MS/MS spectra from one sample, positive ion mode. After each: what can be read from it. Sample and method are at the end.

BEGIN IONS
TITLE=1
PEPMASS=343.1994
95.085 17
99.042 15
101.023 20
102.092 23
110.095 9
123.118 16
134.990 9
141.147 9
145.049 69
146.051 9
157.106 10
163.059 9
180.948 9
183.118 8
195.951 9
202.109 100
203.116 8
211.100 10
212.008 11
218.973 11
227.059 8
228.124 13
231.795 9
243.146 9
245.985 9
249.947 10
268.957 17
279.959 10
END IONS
Fragments with one fitting formula: 123.118 C9H15+. Elutes at 183 s.

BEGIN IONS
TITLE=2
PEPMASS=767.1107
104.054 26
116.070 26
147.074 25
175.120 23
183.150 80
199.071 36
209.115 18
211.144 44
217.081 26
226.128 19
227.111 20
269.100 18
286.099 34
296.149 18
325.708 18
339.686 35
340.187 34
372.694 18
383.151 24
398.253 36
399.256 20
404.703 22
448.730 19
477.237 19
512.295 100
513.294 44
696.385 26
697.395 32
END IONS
Fragments with one fitting formula: 116.070 C5H10NO2+. Elutes at 199 s.

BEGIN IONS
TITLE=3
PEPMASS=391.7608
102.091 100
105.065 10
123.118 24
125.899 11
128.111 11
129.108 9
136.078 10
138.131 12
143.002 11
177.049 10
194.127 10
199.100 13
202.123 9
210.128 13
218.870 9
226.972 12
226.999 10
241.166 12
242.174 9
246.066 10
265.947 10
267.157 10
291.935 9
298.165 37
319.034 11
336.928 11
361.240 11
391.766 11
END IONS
Fragments with one fitting formula: 123.118 C9H15+, 105.065 C3H9N2O2+. Elutes at 224 s.

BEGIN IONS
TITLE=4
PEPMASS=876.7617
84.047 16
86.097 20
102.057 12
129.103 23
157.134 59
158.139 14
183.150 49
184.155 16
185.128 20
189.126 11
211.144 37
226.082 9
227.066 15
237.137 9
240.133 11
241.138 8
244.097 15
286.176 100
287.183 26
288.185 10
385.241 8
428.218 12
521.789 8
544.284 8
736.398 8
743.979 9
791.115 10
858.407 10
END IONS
Fragments with one fitting formula: 86.097 C5H12N+. Possible markers: 86.097 (leucine or isoleucine immonium). Elutes at 227 s.

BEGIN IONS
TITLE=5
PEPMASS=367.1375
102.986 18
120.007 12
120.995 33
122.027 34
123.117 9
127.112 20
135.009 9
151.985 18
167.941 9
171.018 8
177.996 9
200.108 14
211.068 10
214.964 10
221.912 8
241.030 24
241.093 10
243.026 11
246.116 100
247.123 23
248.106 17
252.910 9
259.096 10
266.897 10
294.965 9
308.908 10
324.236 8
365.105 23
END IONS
Best ion formula, uncertain: C14H27N2O5S2+. Confidence 0.72. Elutes at 235 s.
Possible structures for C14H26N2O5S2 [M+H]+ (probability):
- CCCCCCCC(=O)NC(CSSCC(N)C(=O)O)C(=O)O (0.05)
- CCCCCCCC(=O)OC(=O)C(N)CSSCC(N)C(=O)O (0.05)
- CCCCCCCC(=O)C(N)(CSSCC(N)C(=O)O)C(=O)O (0.04)
- other (0.86)
Fragment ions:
- 102.986 C3H3O2S+
- 120.995 C3H5O3S+
- 122.027 C3H8NO2S+
- 123.117 C9H15+
- 127.112 C8H15O+
- 167.941 C2H2NO4S2+ (loss of C12H25NO)
- 200.108 C13H14NO+ (loss of CH13NO4S2)
- 241.030 C6H13N2O4S2+ (loss of C8H14O)
- 241.093 C9H21O3S2+ (loss of C5H6N2O2)
- 246.116 C11H20NO3S+ (loss of C3H7NO2S)
- 259.096 C11H19N2OS2+ (loss of C3H8O4)

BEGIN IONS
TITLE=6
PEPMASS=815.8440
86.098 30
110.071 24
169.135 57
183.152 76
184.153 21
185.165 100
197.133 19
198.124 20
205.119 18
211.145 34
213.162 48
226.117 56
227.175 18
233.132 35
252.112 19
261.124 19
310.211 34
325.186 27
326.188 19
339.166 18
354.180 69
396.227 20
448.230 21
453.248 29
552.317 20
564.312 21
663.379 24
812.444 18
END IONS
Fragments with one fitting formula: 86.098 C5H12N+. Possible markers: 86.098 (leucine or isoleucine immonium). Elutes at 273 s.

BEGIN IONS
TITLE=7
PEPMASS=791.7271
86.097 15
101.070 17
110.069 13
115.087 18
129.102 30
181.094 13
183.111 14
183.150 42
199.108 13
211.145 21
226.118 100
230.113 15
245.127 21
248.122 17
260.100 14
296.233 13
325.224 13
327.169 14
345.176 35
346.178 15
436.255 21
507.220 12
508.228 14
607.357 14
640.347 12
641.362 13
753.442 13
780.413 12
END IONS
Fragments with one fitting formula: 115.087 C5H11N2O+, 101.070 C4H9N2O+, 86.097 C5H12N+. Elutes at 292 s.

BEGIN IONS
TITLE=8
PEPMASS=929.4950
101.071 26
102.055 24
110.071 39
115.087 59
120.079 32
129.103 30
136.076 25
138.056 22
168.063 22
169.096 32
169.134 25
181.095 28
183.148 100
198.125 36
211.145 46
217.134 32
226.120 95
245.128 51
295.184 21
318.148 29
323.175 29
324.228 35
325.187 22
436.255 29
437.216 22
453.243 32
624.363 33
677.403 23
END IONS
Fragments with one fitting formula: 115.087 C5H11N2O+, 102.055 C4H8NO2+, 101.071 C4H9N2O+. Elutes at 295 s.

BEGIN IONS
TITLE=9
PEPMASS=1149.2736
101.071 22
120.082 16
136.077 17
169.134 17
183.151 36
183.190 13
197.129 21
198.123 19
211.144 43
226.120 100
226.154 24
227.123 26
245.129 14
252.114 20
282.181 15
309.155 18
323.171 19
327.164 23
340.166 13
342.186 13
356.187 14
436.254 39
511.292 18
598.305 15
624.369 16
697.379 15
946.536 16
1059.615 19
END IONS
Fragments with one fitting formula: 120.082 C8H10N+, 101.071 C4H9N2O+. Possible markers: 120.082 (phenylalanine immonium). Elutes at 299 s.

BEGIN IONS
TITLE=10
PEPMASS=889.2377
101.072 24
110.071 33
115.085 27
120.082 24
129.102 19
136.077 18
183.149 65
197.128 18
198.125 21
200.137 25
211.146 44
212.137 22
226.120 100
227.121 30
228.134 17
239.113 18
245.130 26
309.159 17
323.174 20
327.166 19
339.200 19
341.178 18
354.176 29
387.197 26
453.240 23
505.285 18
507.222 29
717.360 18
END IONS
Fragments with one fitting formula: 101.072 C4H9N2O+. Elutes at 301 s.

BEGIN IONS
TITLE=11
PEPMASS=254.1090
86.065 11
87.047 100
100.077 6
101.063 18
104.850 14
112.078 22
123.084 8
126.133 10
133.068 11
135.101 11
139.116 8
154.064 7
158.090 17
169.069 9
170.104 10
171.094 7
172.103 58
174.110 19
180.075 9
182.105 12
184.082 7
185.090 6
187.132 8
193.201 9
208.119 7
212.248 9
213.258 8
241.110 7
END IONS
Fragments with one fitting formula: 135.101 C6H15O3+, 100.077 C5H10NO+. Elutes at 621 s.

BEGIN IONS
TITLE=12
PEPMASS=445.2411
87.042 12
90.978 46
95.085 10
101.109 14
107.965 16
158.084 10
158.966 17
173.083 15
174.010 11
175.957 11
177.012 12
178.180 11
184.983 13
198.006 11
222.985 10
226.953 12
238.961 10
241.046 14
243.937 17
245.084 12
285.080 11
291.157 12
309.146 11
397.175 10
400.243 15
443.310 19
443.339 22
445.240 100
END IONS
Fragments with one fitting formula: 101.109 C5H13N2+. Elutes at 813 s.

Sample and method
Organism or sample type: Homo sapiens
Acquired on: maXis
This injection: method: RPLC positive mode, maXis impact HD; material: breast milk
Study: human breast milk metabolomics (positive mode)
Keywords: breast milk, prenatal, drugs
